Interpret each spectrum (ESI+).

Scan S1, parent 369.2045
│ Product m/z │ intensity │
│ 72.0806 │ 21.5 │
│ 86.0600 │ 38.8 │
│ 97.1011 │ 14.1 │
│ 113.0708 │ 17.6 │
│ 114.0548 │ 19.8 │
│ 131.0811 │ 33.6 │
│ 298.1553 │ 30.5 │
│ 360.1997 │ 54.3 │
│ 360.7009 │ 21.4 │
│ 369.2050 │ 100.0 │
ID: Small ions: 114.0548 C5H8NO2+, 113.0708 C5H9N2O+, 97.1011 C7H13+, 86.0600 C4H8NO+, 72.0806 C4H10N+. No confident formula. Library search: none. Retention time: 1.0 min.

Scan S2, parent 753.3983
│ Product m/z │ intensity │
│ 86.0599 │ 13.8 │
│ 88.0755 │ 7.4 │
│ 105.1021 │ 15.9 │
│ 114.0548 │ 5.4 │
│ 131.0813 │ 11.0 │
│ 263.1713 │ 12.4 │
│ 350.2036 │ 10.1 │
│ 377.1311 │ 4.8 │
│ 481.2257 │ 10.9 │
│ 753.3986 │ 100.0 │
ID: Small ions: 114.0548 C5H8NO2+, 105.1021 C4H13N2O+, 88.0755 C4H10NO+, 86.0599 C4H8NO+. No confident formula. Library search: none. Retention time: 1.1 min.

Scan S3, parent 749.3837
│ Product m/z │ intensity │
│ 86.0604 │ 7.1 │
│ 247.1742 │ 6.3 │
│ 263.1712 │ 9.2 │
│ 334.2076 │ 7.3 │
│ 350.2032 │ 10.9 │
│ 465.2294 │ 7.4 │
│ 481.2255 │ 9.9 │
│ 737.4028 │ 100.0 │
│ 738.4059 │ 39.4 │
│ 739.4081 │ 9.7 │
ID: Small ions: 86.0604 C4H8NO+. No confident formula. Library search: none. Retention time: 1.2 min.

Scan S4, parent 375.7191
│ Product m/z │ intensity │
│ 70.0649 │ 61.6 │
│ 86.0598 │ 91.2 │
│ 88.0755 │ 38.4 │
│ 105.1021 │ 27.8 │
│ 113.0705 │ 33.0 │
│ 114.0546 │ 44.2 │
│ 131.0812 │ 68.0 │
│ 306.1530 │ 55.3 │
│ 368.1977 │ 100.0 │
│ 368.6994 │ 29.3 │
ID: Small ions: 114.0546 C5H8NO2+, 113.0705 C5H9N2O+, 105.1021 C4H13N2O+, 88.0755 C4H10NO+, 86.0598 C4H8NO+, 70.0649 C4H8N+. No confident formula. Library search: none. Retention time: 1.2 min.

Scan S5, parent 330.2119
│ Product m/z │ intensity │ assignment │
│ 70.0649 │ 29.8 │ C4H8N+ │
│ 86.0961 │ 31.2 │ C5H12N+ │
│ 95.0603 │ 13.3 │ C5H7N2+ │
│ 112.0862 │ 12.2 │ C5H10N3+ │
│ 115.0859 │ 13.8 │ C5H11N2O+ │
│ 116.0703 │ 33.4 │ C5H10NO2+ │
│ 185.1643 │ 14.9 │ C10H21N2O+ │
│ 213.1587 │ 13.2 │  │
│ 217.1289 │ 35.4 │ C8H17N4O3+ │
│ 330.2122 │ 100.0 │ C14H28N5O4+ (precursor) │
ID: Best ion formula, uncertain: C14H28N5O4+. Retention time: 1.2 min.

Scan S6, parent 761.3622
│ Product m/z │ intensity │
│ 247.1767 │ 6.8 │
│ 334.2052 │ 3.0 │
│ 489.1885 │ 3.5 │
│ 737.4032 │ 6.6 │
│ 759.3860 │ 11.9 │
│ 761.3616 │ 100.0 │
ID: Best ion formula, uncertain: C29H54N8NaO14+. This ion alone may not settle the call. Retention time: 1.3 min.

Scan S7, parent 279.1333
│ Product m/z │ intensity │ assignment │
│ 147.0913 │ 100.0 │ C9H11N2+ │
│ 148.0947 │ 10.1 │  │
│ 279.1335 │ 10.8 │ C14H19N2O4+ (precursor) │
ID: Likely alpha-ribazole, Cc1cc2ncn(C3OC(CO)C(O)C3O)c2cc1C (C14H18N2O4, [M+H]+). Retention time: 1.3 min.
Structure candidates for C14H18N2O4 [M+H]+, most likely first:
alpha-ribazole, Cc1cc2ncn(C3OC(CO)C(O)C3O)c2cc1C: 81%
other: 19%

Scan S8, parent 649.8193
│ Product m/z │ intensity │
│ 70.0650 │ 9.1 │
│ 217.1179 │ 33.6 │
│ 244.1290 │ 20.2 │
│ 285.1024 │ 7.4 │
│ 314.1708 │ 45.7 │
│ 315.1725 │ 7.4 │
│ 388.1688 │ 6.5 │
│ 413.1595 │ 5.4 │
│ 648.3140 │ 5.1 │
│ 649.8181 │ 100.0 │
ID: Small ions: 70.0650 C4H8N+. No confident formula. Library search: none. Retention time: 1.4 min.

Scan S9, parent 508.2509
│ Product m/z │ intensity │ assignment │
│ 70.0648 │ 6.4 │ C4H8N+ │
│ 86.0597 │ 10.3 │ C4H8NO+ │
│ 86.0964 │ 13.0 │ C5H12N+ │
│ 110.0709 │ 100.0 │ C5H8N3+ │
│ 120.0800 │ 8.4 │ C8H10N+ │
│ 227.1140 │ 15.4 │  │
│ 259.1070 │ 8.8 │ C14H15N2O3+ │
│ 369.2053 │ 9.7 │  │
│ 377.2024 │ 8.0 │ C15H29N4O7+ │
│ 508.2506 │ 64.9 │ C22H34N7O7+ (precursor) │
ID: Ion C22H34N7O7+, likely [M+H]+ of C22H33N7O7; structure open. This scan alone may not settle the call. Retention time: 1.4 min.
Structure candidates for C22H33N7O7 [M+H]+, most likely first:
CCC(C)C(NC(=O)CNC(=O)C1CCC(=O)N1)C(=O)NC(Cc1cnc[nH]1)C(=O)NC(C)C(=O)O (in silico): 17%
other: 83%

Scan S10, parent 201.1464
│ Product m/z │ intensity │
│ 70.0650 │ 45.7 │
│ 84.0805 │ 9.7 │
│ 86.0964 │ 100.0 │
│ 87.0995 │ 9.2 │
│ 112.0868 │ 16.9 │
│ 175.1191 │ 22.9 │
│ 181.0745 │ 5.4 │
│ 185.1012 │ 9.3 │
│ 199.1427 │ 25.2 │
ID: No confident formula. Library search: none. Retention time: 1.6 min.

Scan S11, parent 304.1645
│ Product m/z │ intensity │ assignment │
│ 130.0648 │ 16.3 │ C9H8N+ │
│ 132.0805 │ 45.9 │ C9H10N+ │
│ 142.0643 │ 10.7 │ C10H8N+ │
│ 144.0806 │ 25.1 │ C10H10N+ │
│ 159.0911 │ 100.0 │ C10H11N2+ │
│ 160.0941 │ 11.0 │  │
│ 170.0594 │ 16.9 │ C11H8NO+ │
│ 287.1388 │ 55.6 │ C16H19N2O3+ (loss of NH3) │
│ 288.1419 │ 9.5 │  │
│ 304.1655 │ 16.8 │ C16H22N3O3+ (precursor) │
ID: [M+H]+ of C16H21N3O3; a weak lead is tryptophylvaline, CC(C)C(NC(=O)C(N)Cc1c[nH]c2ccccc12)C(=O)O or something close to it. Class: Carboxylic acids and derivatives. Retention time: 1.6 min.
Structure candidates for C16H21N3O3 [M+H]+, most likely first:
tryptophylvaline, CC(C)C(NC(=O)C(N)Cc1c[nH]c2ccccc12)C(=O)O: 70%
other: 30%

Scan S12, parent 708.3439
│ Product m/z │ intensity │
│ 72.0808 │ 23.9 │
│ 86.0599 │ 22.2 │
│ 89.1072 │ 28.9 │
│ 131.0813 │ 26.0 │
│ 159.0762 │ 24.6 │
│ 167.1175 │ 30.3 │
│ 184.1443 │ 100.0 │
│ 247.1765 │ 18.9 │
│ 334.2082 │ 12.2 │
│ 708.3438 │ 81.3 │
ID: Small ions: 159.0762 C6H11N2O3+, 89.1072 C4H13N2+, 86.0599 C4H8NO+, 72.0808 C4H10N+. No confident formula. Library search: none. Retention time: 1.6 min.

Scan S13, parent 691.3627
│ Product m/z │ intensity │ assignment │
│ 72.0804 │ 21.2 │ C4H10N+ │
│ 86.0600 │ 20.6 │ C4H8NO+ │
│ 89.1072 │ 18.0 │ C4H13N2+ │
│ 131.0812 │ 15.7 │  │
│ 167.1176 │ 25.9 │ C9H15N2O+ │
│ 184.1440 │ 68.4 │ C9H18N3O+ │
│ 247.1760 │ 14.3 │ C10H23N4O3+ │
│ 334.2089 │ 10.7 │ C13H28N5O5+ │
│ 390.1977 │ 18.2 │  │
│ 691.3615 │ 100.0 │ C28H51N8O12+ (precursor) │
ID: Ion C28H51N8O12+, likely [M+H]+ of C28H50N8O12; structure open. Retention time: 1.6 min.

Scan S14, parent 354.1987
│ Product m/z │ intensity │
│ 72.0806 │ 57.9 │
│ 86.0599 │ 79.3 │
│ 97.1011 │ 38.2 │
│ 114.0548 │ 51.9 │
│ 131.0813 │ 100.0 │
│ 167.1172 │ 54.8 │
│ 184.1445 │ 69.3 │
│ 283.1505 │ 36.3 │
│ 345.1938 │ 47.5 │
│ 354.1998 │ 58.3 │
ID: Small ions: 114.0548 C5H8NO2+, 97.1011 C7H13+, 86.0599 C4H8NO+, 72.0806 C4H10N+. No confident formula. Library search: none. Retention time: 2.0 min.

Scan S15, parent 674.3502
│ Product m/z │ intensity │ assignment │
│ 70.0651 │ 18.4 │ C4H8N+ │
│ 147.0762 │ 17.3 │ C5H11N2O3+ │
│ 215.1384 │ 7.3 │ C10H19N2O3+ │
│ 227.1022 │ 5.3 │ C10H15N2O4+ │
│ 233.1282 │ 15.7 │ C13H17N2O2+ │
│ 244.1290 │ 100.0 │  │
│ 245.1314 │ 12.2 │  │
│ 261.1237 │ 6.4 │ C14H17N2O3+ │
│ 504.2436 │ 17.4 │  │
│ 674.3516 │ 42.7 │ C32H48N7O9+ (precursor) │
ID: [M+H]+ of C32H47N7O9; a weak lead is CC(N)C(=O)NC(C(=O)N1CCCC1C(=O)NC(Cc1ccc(O)cc1)C(=O)N1CCCC1C(=O)NC(CCC(N)=O)C(=O)O)C(C)C or something close to it. Class: Carboxylic acids and derivatives. Retention time: 2.5 min.
Structure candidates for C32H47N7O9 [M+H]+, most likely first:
CC(N)C(=O)NC(C(=O)N1CCCC1C(=O)NC(Cc1ccc(O)cc1)C(=O)N1CCCC1C(=O)NC(CCC(N)=O)C(=O)O)C(C)C: 54%
other: 46%

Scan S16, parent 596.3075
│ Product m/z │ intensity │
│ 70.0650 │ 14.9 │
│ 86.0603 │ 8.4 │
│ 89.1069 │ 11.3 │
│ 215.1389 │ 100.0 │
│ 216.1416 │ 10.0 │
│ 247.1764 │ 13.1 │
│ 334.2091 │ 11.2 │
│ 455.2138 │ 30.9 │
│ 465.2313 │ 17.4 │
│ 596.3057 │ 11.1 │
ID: Small ions: 89.1069 C4H13N2+, 86.0603 C4H8NO+, 70.0650 C4H8N+. No confident formula. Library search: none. Retention time: 2.8 min.

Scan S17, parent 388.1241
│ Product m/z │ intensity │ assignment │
│ 86.0599 │ 12.7 │ C4H8NO+ │
│ 114.0552 │ 10.3 │ C5H8NO2+ │
│ 131.0810 │ 16.4 │  │
│ 209.0466 │ 10.6 │  │
│ 237.0407 │ 21.0 │  │
│ 254.0670 │ 79.9 │  │
│ 255.0705 │ 11.6 │  │
│ 318.6690 │ 12.3 │  │
│ 380.7119 │ 15.0 │  │
│ 388.1252 │ 100.0 │ C17H18N5O6+ (precursor) │
ID: Ion C17H18N5O6+, likely [M+H]+ of C17H17N5O6; structure open. Class: Pteridines and derivatives. Retention time: 3.5 min.
Structure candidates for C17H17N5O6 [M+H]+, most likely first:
Cc1cc2nc3c(=O)[nH]c(=O)nc-3n(CC(O)C(O)C(O)CO)c2cc1C#N: 13%
other: 87%

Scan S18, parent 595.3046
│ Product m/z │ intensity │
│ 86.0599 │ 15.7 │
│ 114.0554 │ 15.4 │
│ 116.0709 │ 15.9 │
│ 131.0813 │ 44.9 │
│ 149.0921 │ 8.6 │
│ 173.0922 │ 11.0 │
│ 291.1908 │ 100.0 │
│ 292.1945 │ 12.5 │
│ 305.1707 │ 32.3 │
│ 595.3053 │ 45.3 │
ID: Small ions: 149.0921 C5H13N2O3+, 116.0709 C5H10NO2+, 114.0554 C5H8NO2+, 86.0599 C4H8NO+. No confident formula. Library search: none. Retention time: 3.6 min.

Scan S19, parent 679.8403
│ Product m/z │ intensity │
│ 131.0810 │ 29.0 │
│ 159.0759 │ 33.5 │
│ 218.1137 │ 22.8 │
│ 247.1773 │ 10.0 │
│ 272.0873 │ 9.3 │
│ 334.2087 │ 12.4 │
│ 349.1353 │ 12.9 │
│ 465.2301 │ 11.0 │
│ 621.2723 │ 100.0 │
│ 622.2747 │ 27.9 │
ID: Small ions: 159.0759 C6H11N2O3+. No confident formula. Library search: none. Retention time: 3.6 min.

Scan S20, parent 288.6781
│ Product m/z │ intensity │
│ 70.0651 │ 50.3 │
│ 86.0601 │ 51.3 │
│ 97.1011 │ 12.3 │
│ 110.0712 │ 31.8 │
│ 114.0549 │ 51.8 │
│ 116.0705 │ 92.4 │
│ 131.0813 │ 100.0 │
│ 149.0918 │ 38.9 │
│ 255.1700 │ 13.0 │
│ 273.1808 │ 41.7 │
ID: Small ions: 86.0601 C4H8NO+, 70.0651 C4H8N+. No confident formula. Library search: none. Retention time: 3.7 min.

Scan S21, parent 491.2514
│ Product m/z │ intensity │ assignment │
│ 70.0649 │ 47.4 │ C4H8N+ │
│ 72.0806 │ 11.4 │ C4H10N+ │
│ 136.0757 │ 19.1 │ C8H10NO+ │
│ 229.1545 │ 100.0 │ C11H21N2O3+ │
│ 230.1571 │ 14.2 │  │
│ 246.1337 │ 25.2 │ C11H20NO5+ │
│ 263.1386 │ 92.7 │ C14H19N2O3+ │
│ 264.1414 │ 13.1 │  │
│ 369.2050 │ 33.2 │  │
│ 369.7071 │ 12.6 │  │
ID: [M+H]+ of C24H34N4O7; a weak lead is CCC(C)C(NC(=O)C(N)CC(=O)O)C(=O)N1CCCC1C(=O)NC(Cc1ccccc1)C(=O)O or something close to it. Retention time: 3.7 min.
Structure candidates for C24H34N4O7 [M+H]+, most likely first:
CC(C)C(NC(=O)C(N)CCC(=O)O)C(=O)N1CCCC1C(=O)NC(Cc1ccccc1)C(=O)O (in silico): 10%
CCC(C)C(NC(=O)C(N)CC(=O)O)C(=O)N1CCCC1C(=O)NC(Cc1ccccc1)C(=O)O: 5%
CC(C)C(N)C(=O)NC(CCC(=O)O)C(=O)N1CCCC1C(=O)NC(Cc1ccccc1)C(=O)O (in silico): 4%
other: 81%

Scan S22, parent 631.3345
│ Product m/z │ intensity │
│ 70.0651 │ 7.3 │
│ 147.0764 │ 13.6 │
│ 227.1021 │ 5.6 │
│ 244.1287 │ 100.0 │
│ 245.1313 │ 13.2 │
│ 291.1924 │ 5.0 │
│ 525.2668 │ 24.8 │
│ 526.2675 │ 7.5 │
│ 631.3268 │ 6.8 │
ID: Small ions: 147.0764 C5H11N2O3+, 70.0651 C4H8N+. No confident formula. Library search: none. Retention time: 3.8 min.

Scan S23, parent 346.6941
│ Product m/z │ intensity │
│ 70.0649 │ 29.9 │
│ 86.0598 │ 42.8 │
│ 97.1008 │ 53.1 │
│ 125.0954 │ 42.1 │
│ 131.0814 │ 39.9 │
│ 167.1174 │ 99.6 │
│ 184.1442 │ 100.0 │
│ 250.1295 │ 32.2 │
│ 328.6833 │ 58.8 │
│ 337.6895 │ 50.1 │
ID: Neutral losses: H2O to 328.6833. Small ions: 97.1008 C7H13+, 86.0598 C4H8NO+, 70.0649 C4H8N+. No confident formula. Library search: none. Retention time: 3.9 min.

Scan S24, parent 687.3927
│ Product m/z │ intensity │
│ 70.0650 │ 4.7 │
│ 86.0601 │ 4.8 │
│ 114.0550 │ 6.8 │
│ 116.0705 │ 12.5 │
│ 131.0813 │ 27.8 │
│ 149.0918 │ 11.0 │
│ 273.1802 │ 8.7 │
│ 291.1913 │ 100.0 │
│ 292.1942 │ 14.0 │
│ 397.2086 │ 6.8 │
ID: Small ions: 149.0918 C5H13N2O3+, 116.0705 C5H10NO2+, 114.0550 C5H8NO2+. No confident formula. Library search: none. Retention time: 4.0 min.

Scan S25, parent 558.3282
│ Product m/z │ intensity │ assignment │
│ 70.0652 │ 37.3 │ C4H8N+ │
│ 120.0804 │ 6.6 │ C8H10N+ │
│ 171.1488 │ 7.7 │ C9H19N2O+ │
│ 245.1131 │ 14.9 │ C10H17N2O5+ │
│ 246.1158 │ 6.6 │  │
│ 263.1390 │ 66.5 │ C14H19N2O3+ │
│ 264.1427 │ 9.7 │  │
│ 360.1917 │ 100.0 │ C19H26N3O4+ │
│ 361.1948 │ 19.0 │  │
│ 558.3286 │ 9.5 │ C29H44N5O6+ (precursor) │
ID: [M+H]+ of C29H43N5O6; probably CC(C)C(N)C(=O)NC(C(=O)N1CCCC1C(=O)N1CCCC1C(=O)NC(Cc1ccccc1)C(=O)O)C(C)C or a near isomer. Retention time: 4.1 min.
Structure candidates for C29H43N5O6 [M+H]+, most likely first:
CC(C)C(N)C(=O)NC(C(=O)N1CCCC1C(=O)N1CCCC1C(=O)NC(Cc1ccccc1)C(=O)O)C(C)C: 79%
other: 21%

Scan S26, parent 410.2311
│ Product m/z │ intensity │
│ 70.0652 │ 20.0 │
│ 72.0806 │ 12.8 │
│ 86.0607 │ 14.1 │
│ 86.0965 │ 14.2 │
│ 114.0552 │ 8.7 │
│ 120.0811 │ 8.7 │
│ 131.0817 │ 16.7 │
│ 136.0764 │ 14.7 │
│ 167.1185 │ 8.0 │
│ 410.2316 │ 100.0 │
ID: Small ions: 167.1185 C9H15N2O+, 136.0764 C8H10NO+, 120.0811 C8H10N+, 114.0552 C5H8NO2+, 86.0965 C5H12N+, 86.0607 C4H8NO+, 72.0806 C4H10N+, 70.0652 C4H8N+. Tentative formulas, best first: C17H36N3O6S+ (score 0.13, explains 100%). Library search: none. Retention time: 4.3 min.

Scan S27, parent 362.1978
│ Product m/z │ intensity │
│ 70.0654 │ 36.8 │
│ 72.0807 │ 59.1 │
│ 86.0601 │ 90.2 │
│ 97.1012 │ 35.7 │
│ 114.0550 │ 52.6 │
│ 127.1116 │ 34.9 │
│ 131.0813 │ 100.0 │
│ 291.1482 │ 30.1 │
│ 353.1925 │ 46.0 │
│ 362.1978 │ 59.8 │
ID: Small ions: 114.0550 C5H8NO2+, 97.1012 C7H13+, 86.0601 C4H8NO+, 72.0807 C4H10N+, 70.0654 C4H8N+. No confident formula. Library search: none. Retention time: 4.5 min.

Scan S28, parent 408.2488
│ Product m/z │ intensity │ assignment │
│ 86.0966 │ 45.2 │ C5H12N+ │
│ 120.0813 │ 8.3 │ C8H10N+ │
│ 136.0758 │ 100.0 │ C8H10NO+ │
│ 137.0789 │ 10.0 │  │
│ 249.1595 │ 43.1 │ C14H21N2O2+ │
│ 250.1623 │ 6.6 │  │
│ 277.1546 │ 42.3 │ C15H21N2O3+ │
│ 278.1581 │ 6.6 │  │
│ 295.1652 │ 20.9 │ C15H23N2O4+ │
│ 408.2491 │ 9.1 │ C21H34N3O5+ (precursor) │
ID: [M+H]+ of C21H33N3O5; a weak lead is Tyr-Leu-Ile, CCC(C)C(NC(=O)C(CC(C)C)NC(=O)C(N)Cc1ccc(O)cc1)C(=O)O or something close to it. Retention time: 4.8 min.
Structure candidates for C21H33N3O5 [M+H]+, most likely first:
Tyr-Leu-Leu, CC(C)CC(NC(=O)C(CC(C)C)NC(=O)C(N)Cc1ccc(O)cc1)C(=O)O: 4%
Tyr-Leu-Ile, CCC(C)C(NC(=O)C(CC(C)C)NC(=O)C(N)Cc1ccc(O)cc1)C(=O)O: 4%
Neurotensin 11-13, CCC(C)C(NC(=O)C(N)Cc1ccc(O)cc1)C(=O)NC(CC(C)C)C(=O)O: 3%
Leu-Tyr-Ile, CCC(C)C(NC(=O)C(Cc1ccc(O)cc1)NC(=O)C(N)CC(C)C)C(=O)O: 3%
other: 86%

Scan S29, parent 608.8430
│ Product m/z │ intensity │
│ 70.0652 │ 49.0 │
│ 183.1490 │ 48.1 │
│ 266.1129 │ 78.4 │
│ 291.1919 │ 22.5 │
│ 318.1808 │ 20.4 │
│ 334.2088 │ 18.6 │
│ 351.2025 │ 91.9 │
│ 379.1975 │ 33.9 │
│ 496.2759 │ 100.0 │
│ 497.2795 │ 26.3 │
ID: Small ions: 70.0652 C4H8N+. No confident formula. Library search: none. Retention time: 4.8 min.

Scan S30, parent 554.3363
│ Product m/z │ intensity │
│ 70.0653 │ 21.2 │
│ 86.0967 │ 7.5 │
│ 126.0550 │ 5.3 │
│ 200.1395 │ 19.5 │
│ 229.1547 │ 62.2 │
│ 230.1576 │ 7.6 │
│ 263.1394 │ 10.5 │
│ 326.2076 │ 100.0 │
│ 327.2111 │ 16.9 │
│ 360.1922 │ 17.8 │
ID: [M+H]+ of C26H44N6O7; a weak lead is CCC(C)C(NC(=O)C(N)CC(N)=O)C(=O)N1CCCC1C(=O)N1CCCC1C(=O)NC(CC(C)C)C(=O)O or something close to it. Class: Polypeptides. What was isolated is the M+1 isotope of that ion. Retention time: 5.0 min.

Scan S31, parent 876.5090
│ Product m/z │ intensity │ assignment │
│ 263.1389 │ 14.8 │ C14H19N2O3+ │
│ 360.1920 │ 100.0 │ C19H26N3O4+ │
│ 361.1955 │ 20.1 │  │
│ 558.3289 │ 41.0 │ C28H48NO10+ │
│ 559.3311 │ 12.7 │  │
ID: Best ion formula, uncertain: C42H74N3O16+. This ion alone may not settle the call. Retention time: 5.4 min.

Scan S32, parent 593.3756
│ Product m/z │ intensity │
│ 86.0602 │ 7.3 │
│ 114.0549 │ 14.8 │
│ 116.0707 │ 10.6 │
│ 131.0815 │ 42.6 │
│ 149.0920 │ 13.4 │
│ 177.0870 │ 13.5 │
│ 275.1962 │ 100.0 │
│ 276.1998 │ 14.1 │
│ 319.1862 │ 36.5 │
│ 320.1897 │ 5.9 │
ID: Small ions: 149.0920 C5H13N2O3+, 116.0707 C5H10NO2+, 114.0549 C5H8NO2+, 86.0602 C4H8NO+. No confident formula. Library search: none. Retention time: 5.6 min.

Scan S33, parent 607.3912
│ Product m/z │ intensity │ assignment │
│ 114.0549 │ 20.7 │ C5H8NO2+ │
│ 131.0813 │ 51.0 │  │
│ 149.0918 │ 8.0 │ C5H13N2O3+ │
│ 173.0918 │ 33.9 │ C7H13N2O3+ │
│ 191.1025 │ 15.8 │ C7H15N2O4+ │
│ 275.1963 │ 57.0 │ C13H27N2O4+ │
│ 276.1996 │ 7.8 │  │
│ 315.1913 │ 8.1 │ C15H27N2O5+ │
│ 333.2018 │ 100.0 │ C15H29N2O6+ │
│ 334.2050 │ 15.8 │  │
ID: Best ion formula, uncertain: C28H55N4O10+. Retention time: 5.6 min.

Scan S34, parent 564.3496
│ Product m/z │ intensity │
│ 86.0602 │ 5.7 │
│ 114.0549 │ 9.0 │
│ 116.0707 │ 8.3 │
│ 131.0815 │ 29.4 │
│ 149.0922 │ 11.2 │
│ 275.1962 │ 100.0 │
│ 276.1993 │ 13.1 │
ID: Small ions: 116.0707 C5H10NO2+, 114.0549 C5H8NO2+, 86.0602 C4H8NO+. No confident formula. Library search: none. Retention time: 5.7 min.

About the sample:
Source: Burkholderia cenocepacia
Instrument: impact II
Run details: strain: K56-2; extract: C18 SPE; genotype: wild type; method: positive mode, impact II; medium: M9 minimal medium
Data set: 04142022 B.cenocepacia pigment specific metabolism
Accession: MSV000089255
